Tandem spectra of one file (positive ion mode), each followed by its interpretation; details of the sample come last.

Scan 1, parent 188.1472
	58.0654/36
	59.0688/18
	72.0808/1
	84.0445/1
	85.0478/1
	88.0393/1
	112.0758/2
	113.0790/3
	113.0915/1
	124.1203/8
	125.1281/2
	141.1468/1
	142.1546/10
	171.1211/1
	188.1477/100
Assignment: [M+H]+ of C9H18N2O2; best candidate, uncertain: 2,2,6,6-tetramethyl-4-nitropiperidine, CC1(C)CC([N+](=O)[O-])CC(C)(C)N1. What was isolated is the M+1 isotope of that ion. Eluted at 6.5 min.

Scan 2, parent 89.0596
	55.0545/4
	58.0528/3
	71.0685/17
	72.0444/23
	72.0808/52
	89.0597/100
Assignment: Tentative composition C4H9O2+. A better scan would help confirm this. Eluted at 6.5 min.

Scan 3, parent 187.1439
	58.0654/51 = C3H8N+
	84.0444/1
	88.0393/1
	112.0757/4 = C6H10NO+ (C3H9NO lost)
	112.0882/1
	123.1169/8
	124.1247/2
	140.1434/1
	141.1512/10
	170.1176/1
	187.1442/100 = C9H19N2O2+ precursor
Assignment: [M+H]+ of C9H18N2O2; best candidate, uncertain: 2,2,6,6-tetramethyl-4-nitropiperidine, CC1(C)CC([N+](=O)[O-])CC(C)(C)N1. Eluted at 6.5 min.
Candidates for C9H18N2O2 [M+H]+, with the chance of each: 2,2,6,6-tetramethyl-4-nitropiperidine, CC1(C)CC([N+](=O)[O-])CC(C)(C)N1, p=62%; not listed, p=38%

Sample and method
Organism: Mus musculus
Mass spectrometer: Thermo Exactive Plus Orbitrap
Sample metadata: material: bone marrow-derived macrophages; time: 9 h; method: HILIC, positive mode; genotype: wild type; treatment: LPS; chromatography: HILIC; XBridge BEH Amide (150 x 2.1mm, 2.5um)
Dataset: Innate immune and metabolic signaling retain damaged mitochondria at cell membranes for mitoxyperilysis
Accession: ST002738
